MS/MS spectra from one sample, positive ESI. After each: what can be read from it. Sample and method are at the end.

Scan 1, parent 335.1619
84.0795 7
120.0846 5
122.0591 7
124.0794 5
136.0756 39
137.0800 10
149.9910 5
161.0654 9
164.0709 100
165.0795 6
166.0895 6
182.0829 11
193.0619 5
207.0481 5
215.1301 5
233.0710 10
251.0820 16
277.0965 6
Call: Small ions: 136.0756 C8H10NO+. Candidate ion formulas, none certain: C17H23N2O5+ 0.40. RT 3.5 min.

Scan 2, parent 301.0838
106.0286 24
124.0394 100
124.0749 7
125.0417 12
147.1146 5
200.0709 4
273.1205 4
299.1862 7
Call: Tentative composition C15H13N2O5+. This ion alone may not settle the call. Estimated probability 0.54. RT 3.6 min.
Peak assignments: 106.0286 = C6H4NO+; 124.0394 = C6H6NO2+; 200.0709 = C12H10NO2+

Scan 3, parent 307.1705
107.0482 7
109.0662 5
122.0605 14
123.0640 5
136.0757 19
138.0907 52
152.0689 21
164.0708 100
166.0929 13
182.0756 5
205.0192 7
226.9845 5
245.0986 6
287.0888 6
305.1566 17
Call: Candidate ion formulas, none certain: C13H27N2O4S+ 0.10. RT 3.4 min.

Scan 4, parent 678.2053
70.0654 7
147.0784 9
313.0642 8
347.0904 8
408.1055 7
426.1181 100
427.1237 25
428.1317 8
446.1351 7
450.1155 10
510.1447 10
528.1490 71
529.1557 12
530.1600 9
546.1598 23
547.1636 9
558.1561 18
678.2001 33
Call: Losses from the precursor: C5H8O4 to 546.1598. Small ions: 70.0654 C4H8N+. Candidate ion formulas, none certain: C29H37NNaO16+ 0.13. RT 3.3 min.

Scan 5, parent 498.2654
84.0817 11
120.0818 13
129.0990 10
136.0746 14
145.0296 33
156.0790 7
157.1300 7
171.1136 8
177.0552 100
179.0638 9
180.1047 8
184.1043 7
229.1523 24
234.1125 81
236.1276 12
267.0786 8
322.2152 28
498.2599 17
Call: Tentatively Di-feruloyl-spermidine, COc1cc(C=CC(=O)NCCCCNCCCNC(=O)C=Cc2ccc(O)c(OC)c2)ccc1O or a related isomer (C27H35N3O6, [M+H]+). A better scan would help confirm this. Estimated probability 0.57. RT 3.4 min.
Candidates for C27H35N3O6 [M+H]+, with the chance of each: Di-feruloyl-spermidine, COc1cc(C=CC(=O)NCCCCNCCCNC(=O)C=Cc2ccc(O)c(OC)c2)ccc1O, p=0.23; COc1cc(C=CC(=O)NCCCN(CCCCN)C(=O)C=Cc2ccc(O)c(OC)c2)ccc1O, p=0.08; COc1cc(C=CC(=O)NCCCCN(CCCN)C(=O)C=Cc2ccc(O)c(OC)c2)ccc1O, p=0.06; none of these, p=0.63
Peak assignments: 136.0746 = C8H10NO+; 171.1136 = C8H15N2O2+; 177.0552 = C10H9O3+; 234.1125 = C13H16NO3+; 236.1276 = C13H18NO3+; 322.2152 = C22H28NO+; 498.2599 = C27H36N3O6+ precursor

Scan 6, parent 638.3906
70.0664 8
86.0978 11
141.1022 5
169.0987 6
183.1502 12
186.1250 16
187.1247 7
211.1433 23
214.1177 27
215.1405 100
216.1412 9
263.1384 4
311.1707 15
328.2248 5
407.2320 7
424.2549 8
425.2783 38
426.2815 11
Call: Ion C30H52N7O8+, likely [M+H]+ of C30H51N7O8; structure open. RT 3.6 min.

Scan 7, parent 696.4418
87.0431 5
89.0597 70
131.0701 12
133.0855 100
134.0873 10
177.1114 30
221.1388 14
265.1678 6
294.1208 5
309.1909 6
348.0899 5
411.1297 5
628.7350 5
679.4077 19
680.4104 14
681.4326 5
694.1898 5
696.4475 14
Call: [M+NH4]+ of C30H62O16, probably HO-PEG15-OH, OCCOCCOCCOCCOCCOCCOCCOCCOCCOCCOCCOCCOCCOCCOCCO. Likely class: Organooxygen compounds. Estimated probability 0.74. RT 3.6 min.
Candidates for C30H62O16 [M+NH4]+, with the chance of each: HO-PEG15-OH, OCCOCCOCCOCCOCCOCCOCCOCCOCCOCCOCCOCCOCCOCCOCCO, p=0.74; none of these, p=0.26
Peak assignments: 87.0431 = C4H7O2+; 89.0597 = C4H9O2+ (*CCOCCO); 131.0701 = C6H11O3+; 133.0855 = C6H13O3+ (*CCOCCOCCO); 177.1114 = C8H17O4+ (*CCOCCOCCOCCO); 221.1388 = C10H21O5+ (*CCOCCOCCOCCOCCO); 309.1909 = C14H29O7+ (*CCOCCOCCOCCOCCOCCOCCO); 679.4077 = C30H63O16+ (loss of NH3)

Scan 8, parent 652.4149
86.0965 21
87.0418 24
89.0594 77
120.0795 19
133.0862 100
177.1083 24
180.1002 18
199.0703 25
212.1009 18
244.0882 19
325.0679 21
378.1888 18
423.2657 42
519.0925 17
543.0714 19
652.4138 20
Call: Tentative composition C28H62NO15+. RT 3.5 min.

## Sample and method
Organism: Homo sapiens
Mass spectrometer: maXis
Preparation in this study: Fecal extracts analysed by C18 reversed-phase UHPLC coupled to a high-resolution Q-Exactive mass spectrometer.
Clinical group: Crohn's disease
Material: feces
Study: IBD Severity Part 2 Human Samples
Repository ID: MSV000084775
